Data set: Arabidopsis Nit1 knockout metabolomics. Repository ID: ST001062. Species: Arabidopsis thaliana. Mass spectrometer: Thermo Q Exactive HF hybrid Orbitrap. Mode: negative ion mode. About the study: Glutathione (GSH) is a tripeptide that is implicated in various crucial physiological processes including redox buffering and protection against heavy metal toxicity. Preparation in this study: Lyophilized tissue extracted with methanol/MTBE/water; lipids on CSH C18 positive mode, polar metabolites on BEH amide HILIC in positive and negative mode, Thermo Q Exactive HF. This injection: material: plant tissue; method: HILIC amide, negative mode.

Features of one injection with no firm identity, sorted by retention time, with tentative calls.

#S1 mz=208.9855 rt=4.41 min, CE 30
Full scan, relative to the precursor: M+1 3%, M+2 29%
(80.915 0.05)
(99.007 0.09) [C4H3O3-]
(112.987 0.20) [C4HO4-]
(119.049 0.19)
(120.053 0.05)
(121.055 0.08)
(142.998 1.00) [C5H3O5-]
(173.008 0.24) [C6H5O6-]
Annotation: Tentatively Dehydroascorbic acid, O=C1OC(C(O)CO)C(=O)C1=O (C6H6O6, [M+Cl]-).
Candidates for C6H6O6 [M+Cl]-, with the chance of each: Dehydroascorbic acid, O=C1OC(C(O)CO)C(=O)C1=O (52%); not listed (48%)

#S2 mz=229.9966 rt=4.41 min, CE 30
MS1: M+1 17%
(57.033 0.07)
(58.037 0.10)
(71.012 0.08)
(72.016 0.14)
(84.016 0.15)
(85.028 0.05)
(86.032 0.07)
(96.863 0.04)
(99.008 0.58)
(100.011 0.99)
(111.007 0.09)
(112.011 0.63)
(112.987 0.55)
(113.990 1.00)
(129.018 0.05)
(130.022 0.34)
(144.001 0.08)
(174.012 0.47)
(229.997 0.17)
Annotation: Small ions: 111.007 C5H3O3-, 99.008 C4H3O3-, 71.012 C3H3O2-.

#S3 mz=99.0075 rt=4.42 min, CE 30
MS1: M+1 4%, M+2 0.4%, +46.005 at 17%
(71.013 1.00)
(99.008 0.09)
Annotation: Precursor loses CO to 71.013. Small ions: 71.013 C3H3O2-.

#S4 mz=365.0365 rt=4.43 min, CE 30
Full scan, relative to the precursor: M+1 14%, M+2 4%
(55.077 0.05)
(57.033 0.07) [C3H5O-]
(71.013 0.24) [C3H3O2-]
(83.013 0.05) [C4H3O2-]
(85.028 0.09) [C4H5O2-]
(87.007 0.06) [C3H3O3-]
(99.008 0.62) [C4H3O3-]
(111.008 0.22) [C5H3O3-]
(112.987 0.90) [C4HO4-]
(129.018 0.23) [C5H5O4-]
(142.998 0.94) [C5H3O5-]
(145.013 0.05) [C5H5O5-]
(155.848 0.04)
(173.008 1.00) [C6H5O6-]
(176.017 0.21)
(203.029 0.20)
(267.115 0.04)
(271.114 0.04)
(337.281 0.04)
Annotation: Ion formula probably C12H13O13-. This ion alone may not settle the call.

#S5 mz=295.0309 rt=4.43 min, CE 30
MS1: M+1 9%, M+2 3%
(59.012 0.34) [C2H3O2-]
(103.003 1.00) [C3H3O4-]
Annotation: Ion formula probably C9H11O11-. A better scan would help confirm this.
Candidates for C9H12O11 [M-H]-, with the chance of each: O=C1OC(O)(CO)C(=O)OC(O)(CO)C(=O)OC1CO (10%); O=COC1OC(OC(C(=O)O)C(=O)O)C(O)C(O)C1O (5%); not listed (85%)

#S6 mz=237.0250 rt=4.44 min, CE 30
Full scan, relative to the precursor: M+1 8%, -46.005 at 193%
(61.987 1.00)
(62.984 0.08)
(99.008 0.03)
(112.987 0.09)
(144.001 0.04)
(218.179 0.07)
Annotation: Reads as inorganic or metal-containing ion.

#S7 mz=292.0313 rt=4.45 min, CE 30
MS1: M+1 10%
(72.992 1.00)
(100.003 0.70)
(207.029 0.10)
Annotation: Small ions: 100.003 C3H2NO3-, 72.992 C2HO3-.

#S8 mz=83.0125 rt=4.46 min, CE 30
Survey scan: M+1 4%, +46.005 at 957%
(52.952 0.05)
(55.018 0.81) [C3H3O-]
(71.013 0.06)
(83.013 1.00) [precursor]
Annotation: Ion formula probably C4H3O2-.

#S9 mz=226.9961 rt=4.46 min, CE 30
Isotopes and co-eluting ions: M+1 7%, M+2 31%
(57.033 0.14) [C3H5O-]
(71.013 0.15) [C3H3O2-]
(73.028 0.05) [C3H5O2-]
(83.013 0.09) [C4H3O2-]
(85.028 0.12) [C4H5O2-]
(99.008 1.00) [C4H3O3-]
(111.008 0.39) [C5H3O3-]
(112.987 0.74) [C4HO4-]
(129.018 0.23) [C5H5O4-]
(142.998 0.09) [C5H3O5-]
(173.008 0.27) [C6H5O6-]
(191.019 0.04) [C6H7O7-]
(226.996 0.12) [precursor]
Annotation: Likely formula C6H9ClO7 ([M-H]-, ion C6H8ClO7-).
Candidates, with the chance of each: O=C1OC(C(O)CO)C2(O)OC12O as [M+Cl]- (8%); 5-[(1S)-1,2-dihydroxyethyl]-4-hydroperoxyoxolane-2,3-dione, O=C1OC(C(O)CO)C(OO)C1=O as [M+Cl]- (7%); 5-[(1S)-1,2-dihydroxyethyl]-3,3-dihydroxyoxolane-2,4-dione, O=C1OC(C(O)CO)C(=O)C1(O)O as [M+Cl]- (6%); O=C(O)C(O)C(O)C(Cl)C(O)C(=O)O as [M-H]- (in silico) (4%); not listed (75%)

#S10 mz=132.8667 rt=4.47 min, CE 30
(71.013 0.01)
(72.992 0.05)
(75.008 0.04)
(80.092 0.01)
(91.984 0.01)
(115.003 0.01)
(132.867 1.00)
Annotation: No annotation.

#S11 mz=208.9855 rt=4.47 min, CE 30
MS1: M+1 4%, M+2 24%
(59.013 0.04)
(99.008 0.08) [C4H3O3-]
(112.987 0.18) [C4HO4-]
(119.049 0.07)
(121.055 0.04)
(142.998 1.00) [C5H3O5-]
(173.008 0.21) [C6H5O6-]
Annotation: Tentatively Dehydroascorbic acid, O=C1OC(C(O)CO)C(=O)C1=O (C6H6O6, [M+Cl]-).
Candidates for C6H6O6 [M+Cl]-, with the chance of each: Dehydroascorbic acid, O=C1OC(C(O)CO)C(=O)C1=O (52%); not listed (48%)

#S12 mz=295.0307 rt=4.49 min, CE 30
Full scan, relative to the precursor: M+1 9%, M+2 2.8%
(59.013 0.34) [C2H3O2-]
(103.002 1.00) [C3H3O4-]
Annotation: Ion formula probably C9H11O11-. A better scan would help confirm this.
Candidates for C9H12O11 [M-H]-, with the chance of each: O=C1OC(O)(CO)C(=O)OC(O)(CO)C(=O)OC1CO (10%); O=COC1OC(OC(C(=O)O)C(=O)O)C(O)C(O)C1O (5%); not listed (85%)

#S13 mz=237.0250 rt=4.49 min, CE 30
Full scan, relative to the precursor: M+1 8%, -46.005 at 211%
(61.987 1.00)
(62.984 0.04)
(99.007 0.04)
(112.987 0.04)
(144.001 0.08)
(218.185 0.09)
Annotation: Reads as inorganic or metal-containing ion.

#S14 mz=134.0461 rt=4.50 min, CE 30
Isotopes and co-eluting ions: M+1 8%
(92.024 0.05) [C4H2N3-]
(107.035 0.26) [C4H3N4-]
(116.095 0.01)
(134.046 1.00) [precursor]
Annotation: Likely formula C5H5N5 ([M-H]-, ion C5H4N5-). A better scan would help confirm this.
Candidates for C5H5N5 [M-H]-, with the chance of each: Adenine, Nc1nc[nH]c2ncnc1-2 (29%); 1H-Pyrazolo[3,4-d]pyrimidin-4-amine, Nc1ncnc2[nH]ncc12 (6%); not listed (65%)

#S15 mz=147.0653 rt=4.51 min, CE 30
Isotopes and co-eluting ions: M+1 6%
(57.033 0.19) [C3H5O-]
(61.987 1.00)
(71.013 0.05) [C3H3O2-]
(73.028 0.05) [C3H5O2-]
(85.028 0.82) [C4H5O2-]
(101.023 0.27) [C4H5O3-]
(101.060 0.06) [C5H9O2-]
(102.947 0.22)
(103.039 0.23) [C4H7O3-]
(121.051 0.04)
(147.065 0.77) [precursor]
Annotation: Composition C6H11O4-; not identified further.

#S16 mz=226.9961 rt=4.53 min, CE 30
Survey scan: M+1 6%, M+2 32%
(57.033 0.14) [C3H5O-]
(71.013 0.15) [C3H3O2-]
(73.028 0.06) [C3H5O2-]
(83.012 0.09) [C4H3O2-]
(85.028 0.13) [C4H5O2-]
(99.008 1.00) [C4H3O3-]
(111.008 0.42) [C5H3O3-]
(112.987 0.69) [C4HO4-]
(129.018 0.23) [C5H5O4-]
(142.998 0.09) [C5H3O5-]
(173.008 0.32) [C6H5O6-]
(191.019 0.04) [C6H7O7-]
(226.996 0.13) [precursor]
Annotation: Likely formula C6H9ClO7 ([M-H]-, ion C6H8ClO7-).
Candidates, with the chance of each: O=C1OC(C(O)CO)C2(O)OC12O as [M+Cl]- (8%); 5-[(1S)-1,2-dihydroxyethyl]-4-hydroperoxyoxolane-2,3-dione, O=C1OC(C(O)CO)C(OO)C1=O as [M+Cl]- (7%); 5-[(1S)-1,2-dihydroxyethyl]-3,3-dihydroxyoxolane-2,4-dione, O=C1OC(C(O)CO)C(=O)C1(O)O as [M+Cl]- (6%); O=C(O)C(O)C(O)C(Cl)C(O)C(=O)O as [M-H]- (in silico) (4%); not listed (75%)

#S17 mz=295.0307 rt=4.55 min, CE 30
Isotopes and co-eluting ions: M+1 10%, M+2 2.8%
(59.013 0.32) [C2H3O2-]
(103.003 1.00) [C3H3O4-]
Annotation: Ion formula probably C9H11O11-. A better scan would help confirm this.
Candidates for C9H12O11 [M-H]-, with the chance of each: O=COC1OC(OC(C(=O)O)C(=O)O)C(O)C(O)C1O (17%); O=C1OC(O)(CO)C(=O)OC(O)(CO)C(=O)OC1CO (7%); not listed (76%)

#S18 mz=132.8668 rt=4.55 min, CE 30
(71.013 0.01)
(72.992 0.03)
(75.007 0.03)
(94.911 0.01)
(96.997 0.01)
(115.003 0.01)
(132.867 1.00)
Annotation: Not annotated.

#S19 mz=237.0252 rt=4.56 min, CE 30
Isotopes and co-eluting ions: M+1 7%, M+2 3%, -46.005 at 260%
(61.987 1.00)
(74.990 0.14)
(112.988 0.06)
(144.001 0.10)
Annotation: Reads as inorganic or metal-containing ion. A better scan would help confirm this.
